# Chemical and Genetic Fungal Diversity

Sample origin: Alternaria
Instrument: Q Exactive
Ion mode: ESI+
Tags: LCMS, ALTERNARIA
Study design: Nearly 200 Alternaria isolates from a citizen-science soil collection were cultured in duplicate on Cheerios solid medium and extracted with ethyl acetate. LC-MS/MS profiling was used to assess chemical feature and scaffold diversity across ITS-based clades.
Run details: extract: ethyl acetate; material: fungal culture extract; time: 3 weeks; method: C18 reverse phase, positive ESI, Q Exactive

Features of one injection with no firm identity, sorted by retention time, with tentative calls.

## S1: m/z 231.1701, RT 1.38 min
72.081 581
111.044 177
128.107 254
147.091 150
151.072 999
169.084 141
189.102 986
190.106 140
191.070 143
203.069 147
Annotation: Composition C11H23N2O3+; not identified further. This scan alone may not settle the call. Some main peaks are unassigned, so the spectrum may be mixed.

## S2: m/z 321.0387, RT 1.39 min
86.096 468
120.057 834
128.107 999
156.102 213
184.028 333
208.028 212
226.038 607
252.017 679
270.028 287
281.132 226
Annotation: Likely metal adduct ion.

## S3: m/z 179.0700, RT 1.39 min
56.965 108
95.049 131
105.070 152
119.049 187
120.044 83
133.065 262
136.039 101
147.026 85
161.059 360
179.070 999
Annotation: C10H11O3+; most likely C10H10O3 as [M+H]+. No structure assigned.
Peak formulas, by exact mass: 95.049 C6H7O+ loss of C4H4O2 | 105.070 C8H9+ loss of C2H2O3 | 119.049 C8H7O+ loss of C2H4O2 | 133.065 C9H9O+ loss of CH2O2 | 161.059 C10H9O2+ loss of H2O | 179.070 C10H11O3+ (precursor)

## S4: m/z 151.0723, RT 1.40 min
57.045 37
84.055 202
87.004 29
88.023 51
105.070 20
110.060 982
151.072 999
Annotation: By mass alone: 110.060 C6H8NO+, 84.055 C3H6N3+. Formula: undetermined. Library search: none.

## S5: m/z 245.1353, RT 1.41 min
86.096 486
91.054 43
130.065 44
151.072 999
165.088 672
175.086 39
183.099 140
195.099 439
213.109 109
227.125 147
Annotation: Ion formula probably C8H17N6O3+.
Peak formulas, by exact mass: 86.096 C5H12N+ loss of C3H5N5O3 | 165.088 C6H9N6+ loss of C2H8O3 | 183.099 C6H11N6O+ loss of C2H6O2 | 195.099 C7H11N6O+ loss of CH6O2 | 213.109 C7H13N6O2+ loss of CH4O | 227.125 C8H15N6O2+ loss of H2O

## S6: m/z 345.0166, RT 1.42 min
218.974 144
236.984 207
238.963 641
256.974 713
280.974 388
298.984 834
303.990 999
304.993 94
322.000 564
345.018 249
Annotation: Likely inorganic or metal-containing ion.

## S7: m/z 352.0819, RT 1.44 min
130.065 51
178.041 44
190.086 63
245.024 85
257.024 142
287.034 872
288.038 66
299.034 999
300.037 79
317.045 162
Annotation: Tentatively CC(=O)Nc1ccc(C(O)C(CO)NC(=O)C(Cl)Cl)cc1 (C13H16Cl2N2O4, [M+NH4]+). Likely class: Benzene and substituted derivatives.
Peak formulas, by exact mass: 130.065 C9H8N+ | 178.041 C10H9ClN+ loss of C3H11ClN2O4 | 190.086 C11H12NO2+ loss of C2H8Cl2N2O2 | 245.024 C10H11Cl2N2O+ loss of C3H9NO3 | 257.024 C11H11Cl2N2O+ loss of C2H9NO3 | 287.034 C12H13Cl2N2O2+ loss of CH7NO2 | 299.034 C13H13Cl2N2O2+ loss of 2 H2O + NH3 | 317.045 C13H15Cl2N2O3+ loss of H2O + NH3
Ranked candidates for C13H16Cl2N2O4 [M+NH4]+: 0.67 CC(=O)Nc1ccc(C(O)C(CO)NC(=O)C(Cl)Cl)cc1 | 0.03 CC(=O)Nc1cccc(C(O)C(CO)NC(=O)C(Cl)Cl)c1 (in silico) | 0.30 something else

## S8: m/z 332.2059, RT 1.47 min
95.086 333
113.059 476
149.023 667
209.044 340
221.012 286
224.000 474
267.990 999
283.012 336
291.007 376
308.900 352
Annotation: Ion formula probably C16H30NO6+. This scan alone may not settle the call.
